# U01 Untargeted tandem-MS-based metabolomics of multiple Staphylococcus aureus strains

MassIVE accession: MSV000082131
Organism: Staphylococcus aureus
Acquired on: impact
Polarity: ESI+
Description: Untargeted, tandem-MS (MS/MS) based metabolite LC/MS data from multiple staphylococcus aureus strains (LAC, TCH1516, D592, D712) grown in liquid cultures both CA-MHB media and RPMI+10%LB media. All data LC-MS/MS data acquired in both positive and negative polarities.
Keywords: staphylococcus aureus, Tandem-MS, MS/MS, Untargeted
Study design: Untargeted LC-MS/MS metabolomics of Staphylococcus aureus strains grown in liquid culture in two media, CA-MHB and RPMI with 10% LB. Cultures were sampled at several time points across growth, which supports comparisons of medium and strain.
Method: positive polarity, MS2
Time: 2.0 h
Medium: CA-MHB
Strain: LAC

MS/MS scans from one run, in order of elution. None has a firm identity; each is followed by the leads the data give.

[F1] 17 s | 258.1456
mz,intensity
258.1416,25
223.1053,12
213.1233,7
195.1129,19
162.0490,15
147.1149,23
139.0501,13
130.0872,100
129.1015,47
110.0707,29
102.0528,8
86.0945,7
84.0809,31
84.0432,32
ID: C11H20N3O4+; most likely C11H19N3O4 as [M+H]+. No structure assigned. Class: Carboxylic acids and derivatives. A better scan would help confirm this.
Possible structures for C11H21N3O5 [M+H-H2O]+ (probability): NC(CCCCNC(=O)CCC(N)C(=O)O)C(=O)O, p=18%; none of these, p=82%
Peak assignments: 84.0432: C4H6NO+ loss of C7H14N2O3; 84.0809: C5H10N+ loss of C6H10N2O4; 86.0945: C5H12N+ loss of C6H8N2O4; 110.0707: C5H8N3+ loss of C6H12O4; 129.1015: C6H13N2O+ loss of C5H7NO3; 139.0501: C6H7N2O2+ loss of C5H13NO2; 162.0490: C4H8N3O4+ loss of C7H12; 195.1129: C10H15N2O2+ loss of CH5NO2; 213.1233: C10H17N2O3+ loss of CH3NO; 223.1053: C11H15N2O3+ loss of H2O + NH3; 258.1416: precursor

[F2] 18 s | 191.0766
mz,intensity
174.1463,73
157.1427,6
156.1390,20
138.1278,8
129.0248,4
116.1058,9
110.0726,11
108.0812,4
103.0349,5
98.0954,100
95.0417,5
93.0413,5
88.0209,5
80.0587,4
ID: Low-mass fragments fit 98.0954 C6H12N+.

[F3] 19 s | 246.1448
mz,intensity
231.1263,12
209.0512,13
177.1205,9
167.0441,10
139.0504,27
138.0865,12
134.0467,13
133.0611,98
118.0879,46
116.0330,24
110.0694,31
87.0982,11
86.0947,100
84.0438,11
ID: Best ion formula, uncertain: C10H20N3O4+. Class: Carboxylic acids and derivatives.
Possible structures for C10H19N3O4 [M+H]+ (probability): Ile-Asn, CCC(C)C(N)C(=O)NC(CC(N)=O)C(=O)O, p=14%; none of these, p=86%
Peak assignments: 84.0438: C4H6NO+ loss of C6H14N2O3; 86.0947: C5H12N+ loss of C5H8N2O4; 110.0694: C5H8N3+ loss of C5H12O4; 116.0330: C4H6NO3+ loss of C6H14N2O; 133.0611: C4H9N2O3+ loss of C6H11NO; 138.0865: C3H12N3O3+ loss of C7H8O
